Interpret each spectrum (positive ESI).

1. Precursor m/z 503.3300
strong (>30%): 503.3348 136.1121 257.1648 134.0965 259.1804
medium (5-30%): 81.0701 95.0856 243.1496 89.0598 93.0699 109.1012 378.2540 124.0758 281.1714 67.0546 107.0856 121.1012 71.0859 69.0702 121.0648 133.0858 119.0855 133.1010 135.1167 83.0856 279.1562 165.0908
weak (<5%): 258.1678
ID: Low-mass fragments fit 136.1121 C9H14N+, 135.1167 C10H15+, 134.0965 C9H12N+, 119.0855 C9H11+, 109.1012 C8H13+, 107.0856 C8H11+, 95.0856 C7H11+, 93.0699 C7H9+, 89.0598 C4H9O2+, 83.0856 C6H11+, 81.0701 C6H9+, 71.0859 C5H11+, 69.0702 C5H9+, 67.0546 C5H7+. Formula candidates: C29H47N2O3S+, score 0.35; C25H47N2O8+, score 0.11. Observed at 5.4 min.

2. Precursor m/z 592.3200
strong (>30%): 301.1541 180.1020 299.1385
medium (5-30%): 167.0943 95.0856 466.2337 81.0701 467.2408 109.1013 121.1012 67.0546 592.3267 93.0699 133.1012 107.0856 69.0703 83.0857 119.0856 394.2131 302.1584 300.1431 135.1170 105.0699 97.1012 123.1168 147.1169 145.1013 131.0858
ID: Low-mass fragments fit 147.1169 C11H15+, 145.1013 C11H13+, 135.1170 C10H15+, 131.0858 C10H11+, 123.1168 C9H15+, 119.0856 C9H11+, 109.1013 C8H13+, 107.0856 C8H11+, 105.0699 C8H9+, 97.1012 C7H13+, 95.0856 C7H11+, 93.0699 C7H9+, 83.0857 C6H11+, 81.0701 C6H9+, 69.0703 C5H9+, 67.0546 C5H7+. Observed at 5.7 min.

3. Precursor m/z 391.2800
strong (>30%): 177.0912 [C11H13O2+] 137.0598 [C8H9O2+] 149.0235 355.2635 309.2572 373.2733 [C22H38NaO3+ (H2O lost)] 191.1067 [C12H15O2+] 391.2838 [C22H40NaO4+ precursor] 95.0856 [C7H11+]
medium (5-30%): 81.0701 [C6H9+] 145.1012 [C11H13+] 109.1013 [C8H13+] 71.0859 [C5H11+] 163.0756 [C10H11O2+] 93.0700 [C7H9+] 107.0856 [C8H11+] 133.1012 337.2526 121.1013 69.0703 [C5H9+] 119.0856 [C9H11+] 57.0704 [C4H9+] 147.1169 [C11H15+] 161.1327 [C12H17+] 135.1169 [C10H15+] 67.0546 [C5H7+] 149.1328 [C11H17+] 105.0700 [C8H9+]
ID: Best ion formula, uncertain: C22H40NaO4+. This scan alone may not settle the call. Observed at 5.5 min.

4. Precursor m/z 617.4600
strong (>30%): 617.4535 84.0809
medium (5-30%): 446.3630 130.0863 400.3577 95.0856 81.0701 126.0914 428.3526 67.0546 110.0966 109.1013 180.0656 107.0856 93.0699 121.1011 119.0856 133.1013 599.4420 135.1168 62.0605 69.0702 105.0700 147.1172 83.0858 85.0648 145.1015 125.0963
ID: Low-mass fragments fit 147.1172 C11H15+, 145.1015 C11H13+, 135.1168 C10H15+, 119.0856 C9H11+, 110.0966 C7H12N+, 109.1013 C8H13+, 107.0856 C8H11+, 105.0700 C8H9+, 95.0856 C7H11+, 93.0699 C7H9+, 84.0809 C5H10N+, 83.0858 C6H11+, 81.0701 C6H9+, 69.0702 C5H9+, 67.0546 C5H7+, 62.0605 C2H8NO+. Commonly read as 84.0809 (lysine or pipecolate immonium), though other structures fit. Observed at 5.6 min.

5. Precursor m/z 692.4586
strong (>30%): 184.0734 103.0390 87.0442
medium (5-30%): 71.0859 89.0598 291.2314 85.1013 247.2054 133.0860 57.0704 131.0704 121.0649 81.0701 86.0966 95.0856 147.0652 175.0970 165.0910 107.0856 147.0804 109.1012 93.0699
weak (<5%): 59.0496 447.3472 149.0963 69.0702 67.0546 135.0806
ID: Low-mass fragments fit 109.1012 C8H13+, 107.0856 C8H11+, 103.0390 C4H7O3+, 95.0856 C7H11+, 93.0699 C7H9+, 89.0598 C4H9O2+, 87.0442 C4H7O2+, 86.0966 C5H12N+, 85.1013 C6H13+, 81.0701 C6H9+, 71.0859 C5H11+, 57.0704 C4H9+. Commonly read as 89.0598 (polyethylene glycol unit), though other structures fit. Observed at 5.4 min.

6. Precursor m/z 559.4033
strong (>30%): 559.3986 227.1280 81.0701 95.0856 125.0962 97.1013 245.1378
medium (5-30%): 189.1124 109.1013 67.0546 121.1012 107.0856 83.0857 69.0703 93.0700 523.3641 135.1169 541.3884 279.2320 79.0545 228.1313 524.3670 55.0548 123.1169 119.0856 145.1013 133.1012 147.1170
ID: Ion C30H56NO8+, likely [M+NH4]+ of C30H52O8; structure open. The selected precursor is its M+1 isotope peak. Observed at 5.5 min.

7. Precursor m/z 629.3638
strong (>30%): 393.2616 629.3640 [C34H54NaO9+ precursor]
medium (5-30%): 375.2510 611.3553 [C34H52NaO8+ (H2O lost)] 394.2649 357.2403 [C21H34NaO3+] 81.0701 [C6H9+] 95.0856 [C7H11+] 593.3446 575.3345 103.0391 [C4H7O3+]
weak (<5%): 109.1013 93.0700 67.0546 71.0859 107.0857 121.1012 133.1012 263.1612 57.0705 89.0598 83.0857 69.0703 125.0961 135.1170 123.1171 119.0858 79.0546
ID: Best ion formula, uncertain: C34H54NaO9+. Observed at 5.5 min.

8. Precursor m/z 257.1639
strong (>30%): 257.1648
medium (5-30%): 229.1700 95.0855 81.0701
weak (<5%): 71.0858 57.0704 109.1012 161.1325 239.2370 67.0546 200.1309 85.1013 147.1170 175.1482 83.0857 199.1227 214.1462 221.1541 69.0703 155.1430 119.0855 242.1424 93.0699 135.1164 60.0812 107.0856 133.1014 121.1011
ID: Mass differences fit CO to 229.1700. Formula candidates: C16H21N2O+, score 0.86. The first would be C16H20N2O as [M+H]+. If C16H21N2O+: fragments: 229.1700 C15H21N2+, 199.1227 C13H15N2+, 175.1482 C13H19+, 161.1325 C12H17+, 147.1170 C11H15+, 135.1164 C10H15+, 119.0855 C9H11+, 109.1012 C8H13+, 107.0856 C8H11+, 95.0855 C7H11+, 93.0699 C7H9+, 85.1013 C6H13+, 83.0857 C6H11+, 81.0701 C6H9+, 71.0858 C5H11+, 69.0703 C5H9+, 67.0546 C5H7+, 60.0812 C3H10N+, 57.0704 C4H9+. Observed at 5.4 min.

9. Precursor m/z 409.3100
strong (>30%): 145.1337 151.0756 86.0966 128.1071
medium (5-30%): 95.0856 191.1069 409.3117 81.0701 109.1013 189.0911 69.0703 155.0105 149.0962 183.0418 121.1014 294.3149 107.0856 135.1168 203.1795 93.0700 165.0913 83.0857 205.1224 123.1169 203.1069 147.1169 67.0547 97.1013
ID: Low-mass fragments fit 147.1169 C11H15+, 135.1168 C10H15+, 123.1169 C9H15+, 109.1013 C8H13+, 107.0856 C8H11+, 97.1013 C7H13+, 95.0856 C7H11+, 93.0700 C7H9+, 86.0966 C5H12N+, 83.0857 C6H11+, 81.0701 C6H9+, 69.0703 C5H9+, 67.0547 C5H7+. Commonly read as 86.0966 (leucine or isoleucine immonium), though other structures fit. Observed at 5.6 min.

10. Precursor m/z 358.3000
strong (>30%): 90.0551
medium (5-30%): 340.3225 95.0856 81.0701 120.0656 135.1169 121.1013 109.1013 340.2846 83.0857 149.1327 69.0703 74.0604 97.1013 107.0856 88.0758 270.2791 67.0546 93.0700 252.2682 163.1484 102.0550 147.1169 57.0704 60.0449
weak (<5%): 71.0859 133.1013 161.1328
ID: Low-mass fragments fit 149.1327 C11H17+, 147.1169 C11H15+, 135.1169 C10H15+, 120.0656 C4H10NO3+, 109.1013 C8H13+, 107.0856 C8H11+, 102.0550 C4H8NO2+, 97.1013 C7H13+, 95.0856 C7H11+, 93.0700 C7H9+, 90.0551 C3H8NO2+, 88.0758 C4H10NO+, 83.0857 C6H11+, 81.0701 C6H9+, 74.0604 C3H8NO+, 69.0703 C5H9+, 67.0546 C5H7+, 60.0449 C2H6NO+, 57.0704 C4H9+. Observed at 5.5 min.

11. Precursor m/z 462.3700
strong (>30%): 165.0912 162.0222 71.0859 [C5H11+] 57.0704 [C4H9+] 444.3604 [C25H51NO3P+ (H2O lost)] 85.1013 [C6H13+] 130.0500
medium (5-30%): 57.0340 [C3H5O+] 164.0834 95.0856 [C7H11+] 81.0701 [C6H9+] 109.1013 [C8H13+] 205.1225 149.0962 [C10H13O+] 166.0946 426.3495 69.0703 [C5H9+] 123.1169 [C9H15+] 83.0857 [C6H11+] 121.1013 97.1012 [C7H13+] 107.0856 [C8H11+] 177.0912 84.0446 [C4H6NO+]
weak (<5%): 135.1169 [C10H15+] 67.0546 [C5H7+] 447.3474 93.0700 [C7H9+]
ID: Best ion formula, uncertain: C25H53NO4P+. Observed at 5.7 min.

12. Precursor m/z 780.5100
strong (>30%): 103.0391 [C4H7O3+] 87.0442 [C4H7O2+]
medium (5-30%): 71.0859 [C5H11+] 89.0598 [C4H9O2+] 133.0859 291.2319 [C19H31O2+] 85.1014 [C6H13+] 57.0705 [C4H9+] 247.2052 [C17H27O+] 81.0701 [C6H9+] 131.0703 [C6H11O3+] 180.1021 [C10H14NO2+] 147.0655 [C6H11O4+] 121.0649 [C8H9O+] 95.0857 [C7H11+] 93.0701 [C7H9+] 109.1013 [C8H13+] 242.2844 [C16H36N+] 147.0800 [C10H11O+] 135.1166 [C10H15+] 107.0857 [C8H11+] 67.0546 [C5H7+] 165.0913 [C10H13O2+] 121.1012 149.0965 [C10H13O+] 184.0737 59.0496 [C3H7O+] 447.3499
ID: [M+NH4]+ of C39H70O14; a weak lead is CCCCCCCCCc1ccc(OCCOCCOCCOCCOCCOCCOCCOCCOCCOCCOCCOCC(=O)O)cc1 or something close to it. Observed at 5.4 min.
Candidates for C39H70O14 [M+NH4]+, with the chance of each: 0.43 CCCCCCCCCc1ccc(OCCOCCOCCOCCOCCOCCOCCOCCOCCOCCOCCOCC(=O)O)cc1; 0.06 CCC(C)CCC(CC)c1ccc(OCCOCCOCCOCCOCCOCCOCCOCCOCCOCCOCCOCC(=O)O)cc1; 0.51 other

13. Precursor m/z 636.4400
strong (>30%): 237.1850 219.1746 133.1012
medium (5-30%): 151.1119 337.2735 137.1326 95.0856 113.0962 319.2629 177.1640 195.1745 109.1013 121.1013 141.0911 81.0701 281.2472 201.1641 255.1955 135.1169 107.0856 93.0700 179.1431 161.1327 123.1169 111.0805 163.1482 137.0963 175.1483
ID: Low-mass fragments fit 163.1482 C12H19+, 161.1327 C12H17+, 137.1326 C10H17+, 135.1169 C10H15+, 123.1169 C9H15+, 109.1013 C8H13+, 107.0856 C8H11+, 95.0856 C7H11+, 93.0700 C7H9+, 81.0701 C6H9+. Formula candidates: C36H63NO6P+, score 0.20. Observed at 5.7 min.

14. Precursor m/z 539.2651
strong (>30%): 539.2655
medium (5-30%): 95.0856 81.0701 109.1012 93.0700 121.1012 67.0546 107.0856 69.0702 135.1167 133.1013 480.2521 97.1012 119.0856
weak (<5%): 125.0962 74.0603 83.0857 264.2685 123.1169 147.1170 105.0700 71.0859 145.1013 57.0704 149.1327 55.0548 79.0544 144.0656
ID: Low-mass fragments fit 149.1327 C11H17+, 147.1170 C11H15+, 145.1013 C11H13+, 144.0656 C6H10NO3+, 135.1167 C10H15+, 123.1169 C9H15+, 119.0856 C9H11+, 109.1012 C8H13+, 107.0856 C8H11+, 105.0700 C8H9+, 97.1012 C7H13+, 95.0856 C7H11+, 93.0700 C7H9+, 83.0857 C6H11+, 81.0701 C6H9+, 79.0544 C6H7+, 74.0603 C3H8NO+, 71.0859 C5H11+, 69.0702 C5H9+, 67.0546 C5H7+, 57.0704 C4H9+, 55.0548 C4H7+. Observed at 5.4 min.

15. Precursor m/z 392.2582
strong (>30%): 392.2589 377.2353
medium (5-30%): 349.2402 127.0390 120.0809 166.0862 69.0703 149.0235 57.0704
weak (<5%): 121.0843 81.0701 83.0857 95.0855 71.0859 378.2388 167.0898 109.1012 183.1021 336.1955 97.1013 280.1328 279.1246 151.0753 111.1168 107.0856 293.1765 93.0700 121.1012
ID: Low-mass fragments fit 120.0809 C8H10N+, 111.1168 C8H15+, 109.1012 C8H13+, 107.0856 C8H11+, 97.1013 C7H13+, 95.0855 C7H11+, 93.0700 C7H9+, 83.0857 C6H11+, 81.0701 C6H9+, 71.0859 C5H11+, 69.0703 C5H9+, 57.0704 C4H9+. Commonly read as 120.0809 (phenylalanine immonium), though other structures fit. Formula candidates: C18H38N3O4S+, score 0.18. Observed at 5.6 min.

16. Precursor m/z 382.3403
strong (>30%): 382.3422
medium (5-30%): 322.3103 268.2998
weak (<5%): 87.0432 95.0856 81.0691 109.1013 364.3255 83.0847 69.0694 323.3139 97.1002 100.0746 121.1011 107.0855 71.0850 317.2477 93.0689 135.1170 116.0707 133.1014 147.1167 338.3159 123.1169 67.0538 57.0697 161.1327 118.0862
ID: Low-mass fragments fit 147.1167 C11H15+, 135.1170 C10H15+, 116.0707 C5H10NO2+, 109.1013 C8H13+, 107.0855 C8H11+, 97.1002 C7H13+, 95.0856 C7H11+, 87.0432 C4H7O2+, 83.0847 C6H11+, 81.0691 C6H9+, 71.0850 C5H11+, 69.0694 C5H9+. Observed at 5.7 min.

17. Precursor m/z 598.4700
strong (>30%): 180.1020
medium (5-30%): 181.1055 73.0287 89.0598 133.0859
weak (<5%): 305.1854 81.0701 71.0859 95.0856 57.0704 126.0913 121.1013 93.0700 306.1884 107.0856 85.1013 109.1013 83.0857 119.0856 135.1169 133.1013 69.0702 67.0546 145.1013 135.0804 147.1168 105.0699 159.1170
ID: Low-mass fragments fit 89.0598 C4H9O2+, 73.0287 C3H5O2+. Observed at 5.7 min.

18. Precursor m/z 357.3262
strong (>30%): 357.3266 [C24H41N2+ precursor]
medium (5-30%): 86.0966 [C5H12N+] 132.1020
weak (<5%): 95.0856 [C7H11+] 81.0701 [C6H9+] 109.1012 [C8H13+] 87.0997 69.0703 [C5H9+] 135.1168 [C10H15+] 133.1060 57.0704 [C4H9+] 83.0858 [C6H11+] 97.1012 [C7H13+] 121.1012 71.0859 [C5H11+] 149.1325 [C11H17+] 147.1168 [C11H15+] 160.0993 215.1794 [C16H23+] 161.1326 107.0856 67.0546 247.1689 93.0700 85.1013 119.0855 163.1484
ID: Best ion formula, uncertain: C24H41N2+. Observed at 5.6 min.

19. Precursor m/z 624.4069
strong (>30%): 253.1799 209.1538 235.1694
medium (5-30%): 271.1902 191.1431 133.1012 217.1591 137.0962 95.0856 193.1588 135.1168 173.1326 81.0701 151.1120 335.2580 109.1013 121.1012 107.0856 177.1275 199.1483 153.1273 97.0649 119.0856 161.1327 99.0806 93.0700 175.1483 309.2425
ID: Low-mass fragments fit 173.1326 C13H17+, 161.1327 C12H17+, 135.1168 C10H15+, 119.0856 C9H11+, 109.1013 C8H13+, 107.0856 C8H11+, 95.0856 C7H11+, 93.0700 C7H9+, 81.0701 C6H9+. Observed at 5.5 min.

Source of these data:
Organism: Homo sapiens
Mass spectrometer: Q Exactive
Clinical group: healthy
Material: feces
Extract: ethanol-water (9:1)
Method: C18 positive ESI, Q Exactive
Title: Amerindians UrbanizationGradient
